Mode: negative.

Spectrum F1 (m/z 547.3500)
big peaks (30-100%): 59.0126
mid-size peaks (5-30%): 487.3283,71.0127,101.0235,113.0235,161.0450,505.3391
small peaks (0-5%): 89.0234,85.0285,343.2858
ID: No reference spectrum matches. Candidate ion formulas, none certain: C29H47N4O6- (score 0.15, explains 94%). Mass differences fit C2H4O2 to 487.3283. Energy setting: 27.5.

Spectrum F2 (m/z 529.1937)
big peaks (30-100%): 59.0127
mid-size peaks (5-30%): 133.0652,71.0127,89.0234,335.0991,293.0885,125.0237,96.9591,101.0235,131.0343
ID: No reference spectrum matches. Candidate ion formulas, none certain: C25H29N4O9- (score 0.08, explains 92%). Energy setting: 27.5.

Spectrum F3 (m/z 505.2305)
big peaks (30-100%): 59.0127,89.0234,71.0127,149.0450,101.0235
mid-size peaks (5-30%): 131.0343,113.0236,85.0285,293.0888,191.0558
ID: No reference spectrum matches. Candidate ion formulas, none certain: C24H33N4O8- (score 0.15, explains 95%). Energy setting: 27.5.

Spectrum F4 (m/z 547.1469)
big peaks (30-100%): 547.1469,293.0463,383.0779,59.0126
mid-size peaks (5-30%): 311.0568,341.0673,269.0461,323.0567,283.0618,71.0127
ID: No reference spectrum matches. Candidate ion formulas, none certain: C27H23N4O9- (score 0.16, explains 96%). Energy setting: 27.5.

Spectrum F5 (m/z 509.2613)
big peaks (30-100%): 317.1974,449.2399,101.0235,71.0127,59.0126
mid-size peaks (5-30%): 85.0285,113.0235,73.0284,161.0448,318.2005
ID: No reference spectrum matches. Candidate ion formulas, none certain: C24H37N4O8- (score 0.13, explains 94%). Mass differences fit C2H4O2 to 449.2399. Energy setting: 27.5.

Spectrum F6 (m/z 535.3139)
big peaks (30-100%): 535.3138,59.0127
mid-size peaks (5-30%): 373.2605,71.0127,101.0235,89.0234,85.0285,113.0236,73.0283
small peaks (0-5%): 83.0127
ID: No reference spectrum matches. Candidate ion formulas, none certain: C27H43N4O7- (score 0.42, explains 94%). Mass differences fit C6H10O5 to 373.2605. Energy setting: 27.5.

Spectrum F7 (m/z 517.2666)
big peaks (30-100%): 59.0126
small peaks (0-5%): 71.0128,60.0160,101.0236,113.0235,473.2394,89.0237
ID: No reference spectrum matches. Candidate ion formulas, none certain: C26H37N4O7- (score 0.17, explains 86%). Energy setting: 27.5.

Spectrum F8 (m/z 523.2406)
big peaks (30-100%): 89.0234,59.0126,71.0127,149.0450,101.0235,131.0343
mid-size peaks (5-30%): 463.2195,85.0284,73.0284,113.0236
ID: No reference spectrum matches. Candidate ion formulas, none certain: C24H35N4O9- (score 0.13, explains 95%). Mass differences fit C2H4O2 to 463.2195. Energy setting: 27.5.

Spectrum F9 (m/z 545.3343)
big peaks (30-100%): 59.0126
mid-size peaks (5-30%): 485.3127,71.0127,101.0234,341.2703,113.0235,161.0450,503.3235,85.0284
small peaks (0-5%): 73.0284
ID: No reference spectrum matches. Candidate ion formulas, none certain: C29H45N4O6- (score 0.15, explains 96%). Mass differences fit C2H4O2 to 485.3127. Energy setting: 27.5.

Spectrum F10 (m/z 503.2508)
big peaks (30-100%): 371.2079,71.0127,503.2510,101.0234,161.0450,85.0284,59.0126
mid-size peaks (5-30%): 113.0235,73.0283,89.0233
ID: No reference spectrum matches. Candidate ion formulas, none certain: C25H35N4O7- (score 0.17, explains 93%). Mass differences fit C5H8O4 to 371.2079. Energy setting: 27.5.

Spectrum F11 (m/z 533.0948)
big peaks (30-100%): 285.0408 [C15H9O6-],284.0332 [C15H8O6-•],255.0303,489.1049 [C23H21O12- (loss of CO2)],227.0350 [C13H7O4-]
mid-size peaks (5-30%): 353.1040 [C20H17O6-],229.0505 [C13H9O4-],256.0347,286.0444,257.0462 [C14H9O5-]
ID: Tentatively UNII-Y21Y84KXUM, O=C(O)CC(=O)OCC1OC(Oc2c(-c3ccc(O)cc3)oc3cc(O)cc(O)c3c2=O)C(O)C(O)C1O or a related isomer (C24H22O14, [M-H]-). Energy setting: 27.5.
Candidates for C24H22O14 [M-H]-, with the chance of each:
  UNII-Y21Y84KXUM, O=C(O)CC(=O)OCC1OC(Oc2c(-c3ccc(O)cc3)oc3cc(O)cc(O)c3c2=O)C(O)C(O)C1O: 35%
  O=C(O)CC(=O)OC1C(CO)OC(Oc2c(-c3ccc(O)cc3)oc3cc(O)cc(O)c3c2=O)C(O)C1O: 8%
  O=C(O)CC(=O)OC1C(O)C(CO)OC(Oc2c(-c3ccc(O)cc3)oc3cc(O)cc(O)c3c2=O)C1O: 7%
  other: 50%

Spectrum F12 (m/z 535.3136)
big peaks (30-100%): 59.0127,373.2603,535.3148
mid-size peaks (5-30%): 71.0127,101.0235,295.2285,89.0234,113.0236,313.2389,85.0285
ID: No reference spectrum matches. Candidate ion formulas, none certain: C27H43N4O7- (score 0.16, explains 87%). Mass differences fit C6H10O5 to 373.2603. Energy setting: 27.5.

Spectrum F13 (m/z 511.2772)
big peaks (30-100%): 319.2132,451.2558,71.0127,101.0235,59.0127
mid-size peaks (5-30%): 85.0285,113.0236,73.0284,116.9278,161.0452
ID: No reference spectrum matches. Candidate ion formulas, none certain: C24H39N4O8- (score 0.13, explains 92%). Mass differences fit C2H4O2 to 451.2558. Energy setting: 27.5.

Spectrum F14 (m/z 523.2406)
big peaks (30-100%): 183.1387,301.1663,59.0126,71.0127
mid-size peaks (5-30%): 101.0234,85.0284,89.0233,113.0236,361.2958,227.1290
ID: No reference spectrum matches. Candidate ion formulas, none certain: C24H35N4O9- (score 0.12, explains 84%). Energy setting: 27.5.

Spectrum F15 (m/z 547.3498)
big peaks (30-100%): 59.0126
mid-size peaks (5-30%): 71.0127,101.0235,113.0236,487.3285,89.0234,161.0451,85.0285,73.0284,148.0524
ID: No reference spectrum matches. Candidate ion formulas, none certain: C29H47N4O6- (score 0.18, explains 92%). Mass differences fit C2H4O2 to 487.3285. Energy setting: 27.5.

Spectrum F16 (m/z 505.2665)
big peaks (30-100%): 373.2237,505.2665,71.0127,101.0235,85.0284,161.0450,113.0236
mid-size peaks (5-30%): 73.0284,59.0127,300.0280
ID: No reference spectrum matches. Candidate ion formulas, none certain: C25H37N4O7- (score 0.12, explains 88%). Mass differences fit C5H8O4 to 373.2237. Energy setting: 27.5.

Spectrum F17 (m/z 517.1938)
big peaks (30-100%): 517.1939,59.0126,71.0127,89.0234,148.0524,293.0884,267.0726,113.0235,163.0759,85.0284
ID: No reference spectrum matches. Candidate ion formulas, none certain: C24H29N4O9- (score 0.25, explains 100%). Energy setting: 27.5.

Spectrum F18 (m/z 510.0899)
big peaks (30-100%): 447.0941,300.0280 [C15H8O7-•],301.0356 [C15H9O7-]
mid-size peaks (5-30%): 271.0252,255.0304,61.9872,448.0971,151.0032,59.0126,243.0303 [C13H7O5-]
ID: Ion formula probably C21H20NO14-. Energy setting: 27.5.

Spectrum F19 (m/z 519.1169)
big peaks (30-100%): 519.1159 [precursor],314.0439 [C16H10O7-•],299.0203,271.0254,315.0513 [C16H11O7-],243.0302 [C13H7O5-]
mid-size peaks (5-30%): 59.0126,300.0271 [C15H8O7-•],285.0410 [C15H9O6-],297.0774 [C17H13O5-]
ID: Tentatively isorhamnetin 3-(6''-acetylgalactoside), COc1cc(-c2oc3cc(O)cc(O)c3c(=O)c2OC2OC(COC(C)=O)C(O)C(O)C2O)ccc1O or a related isomer (C24H24O13, [M-H]-). Class: Flavonoids. Energy setting: 27.5.
Candidates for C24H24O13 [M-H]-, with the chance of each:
  isorhamnetin 3-(6''-acetylgalactoside), COc1cc(-c2oc3cc(O)cc(O)c3c(=O)c2OC2OC(COC(C)=O)C(O)C(O)C2O)ccc1O: 20%
  other: 80%

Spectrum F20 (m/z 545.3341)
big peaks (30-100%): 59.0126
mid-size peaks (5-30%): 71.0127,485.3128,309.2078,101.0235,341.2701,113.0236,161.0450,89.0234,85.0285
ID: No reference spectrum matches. Candidate ion formulas, none certain: C29H45N4O6- (score 0.17, explains 93%). Mass differences fit C2H4O2 to 485.3128. Energy setting: 27.5.

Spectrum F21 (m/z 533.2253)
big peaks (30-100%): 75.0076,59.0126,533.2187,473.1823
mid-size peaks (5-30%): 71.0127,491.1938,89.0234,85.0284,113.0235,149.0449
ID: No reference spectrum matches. Candidate ion formulas, none certain: C25H33N4O9- (score 0.10, explains 90%). Energy setting: 27.5.

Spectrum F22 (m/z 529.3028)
big peaks (30-100%): 293.2128 [C18H29O3-],253.0932 [C9H17O8-]
mid-size peaks (5-30%): 294.2161,59.0126,195.1387 [C12H19O2-],275.2021 [C18H27O2-],101.0234,71.0127,223.1339 [C13H19O3-],89.0233
ID: A weak lead: MGMG 18:3;O, C27H46O10, [M-H]-. Energy setting: 27.5.

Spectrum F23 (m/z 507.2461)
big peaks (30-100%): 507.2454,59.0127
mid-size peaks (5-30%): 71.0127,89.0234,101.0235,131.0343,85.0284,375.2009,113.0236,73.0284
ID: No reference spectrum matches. Candidate ion formulas, none certain: C24H35N4O8- (score 0.12, explains 97%). Energy setting: 27.5.

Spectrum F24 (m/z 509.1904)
big peaks (30-100%): 322.1415 [C15H20N3O5-],145.0766 [C9H9N2-],188.0827 [C10H10N3O-],57.0334,214.0986 [C12H12N3O-],304.1310 [C15H18N3O4-]
mid-size peaks (5-30%): 99.0443,59.0127,256.1097 [C14H14N3O2-],161.0451 [C6H9O5-]
ID: Ion C22H29N4O10-, likely [M-H]- of C22H30N4O10; structure open. Energy setting: 27.5.

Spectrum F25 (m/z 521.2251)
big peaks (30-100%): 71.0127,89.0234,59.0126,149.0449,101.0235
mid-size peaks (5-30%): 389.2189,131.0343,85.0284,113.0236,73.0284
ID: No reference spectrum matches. Candidate ion formulas, none certain: C24H33N4O9- (score 0.13, explains 88%). Energy setting: 27.5.

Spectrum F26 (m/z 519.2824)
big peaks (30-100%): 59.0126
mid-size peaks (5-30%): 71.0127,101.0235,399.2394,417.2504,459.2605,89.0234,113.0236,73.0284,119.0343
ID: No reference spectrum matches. Candidate ion formulas, none certain: C26H39N4O7- (score 0.13, explains 92%). Energy setting: 27.5.

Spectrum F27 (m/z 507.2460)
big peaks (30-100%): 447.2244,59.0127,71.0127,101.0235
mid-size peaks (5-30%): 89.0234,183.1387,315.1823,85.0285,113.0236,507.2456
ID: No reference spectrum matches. Candidate ion formulas, none certain: C24H35N4O8- (score 0.14, explains 96%). Mass differences fit C2H4O2 to 447.2244. Energy setting: 27.5.

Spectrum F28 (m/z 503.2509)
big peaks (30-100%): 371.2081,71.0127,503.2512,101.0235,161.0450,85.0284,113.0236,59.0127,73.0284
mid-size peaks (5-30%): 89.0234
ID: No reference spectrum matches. Candidate ion formulas, none certain: C25H35N4O7- (score 0.17, explains 93%). Mass differences fit C5H8O4 to 371.2081. Energy setting: 27.5.

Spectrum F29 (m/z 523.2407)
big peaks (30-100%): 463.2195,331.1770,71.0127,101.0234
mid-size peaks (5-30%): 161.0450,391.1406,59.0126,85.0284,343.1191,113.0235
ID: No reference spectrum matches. Candidate ion formulas, none certain: C24H35N4O9- (score 0.15, explains 93%). Mass differences fit C2H4O2 to 463.2195. Energy setting: 27.5.

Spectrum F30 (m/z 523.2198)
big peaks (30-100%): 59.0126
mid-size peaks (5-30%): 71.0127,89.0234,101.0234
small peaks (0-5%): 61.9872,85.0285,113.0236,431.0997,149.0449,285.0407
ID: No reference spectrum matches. Candidate ion formulas, none certain: C27H31N4O7- (score 0.09, explains 82%). Energy setting: 27.5.

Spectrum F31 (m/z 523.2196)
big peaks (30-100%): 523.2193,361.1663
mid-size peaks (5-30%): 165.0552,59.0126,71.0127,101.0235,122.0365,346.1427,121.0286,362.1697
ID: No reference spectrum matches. Candidate ion formulas, none certain: C27H31N4O7- (score 0.11, explains 92%). Mass differences fit C6H10O5 to 361.1663. Fragments with one fitting formula: 122.0365 C5H4N3O-. Energy setting: 27.5.

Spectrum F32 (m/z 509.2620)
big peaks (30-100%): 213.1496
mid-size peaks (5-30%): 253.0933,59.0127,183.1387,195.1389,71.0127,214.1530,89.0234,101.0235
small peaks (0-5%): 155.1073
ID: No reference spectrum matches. Candidate ion formulas, none certain: C24H37N4O8- (score 0.10, explains 88%). Energy setting: 27.5.

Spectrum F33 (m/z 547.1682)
big peaks (30-100%): 397.1147 [C18H21O10-],111.0079,325.0934 [C15H17O8-],235.0612 [C12H11O5-],191.0711 [C11H11O3-],176.0475 [C10H8O3-•]
mid-size peaks (5-30%): 59.0126,123.0444 [C7H7O2-],307.0837 [C15H15O7-],233.0823 [C13H13O4-]
ID: Ion C23H31O15-, likely [M-H]- of C23H32O15; structure open. Energy setting: 27.5.

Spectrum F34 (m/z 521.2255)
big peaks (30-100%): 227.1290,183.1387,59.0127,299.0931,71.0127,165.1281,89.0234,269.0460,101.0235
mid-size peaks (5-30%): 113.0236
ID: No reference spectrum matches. Candidate ion formulas, none certain: C24H33N4O9- (score 0.14, explains 86%). Energy setting: 27.5.

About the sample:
Species named by the depositors: Lespedeza thunbergii subsp. Formosa
Mass spectrometer: Q Exactive
Data set: Reference metabolome of Lespedeza thunbergii subsp. Formosa, several tissues, redundant spectra removed
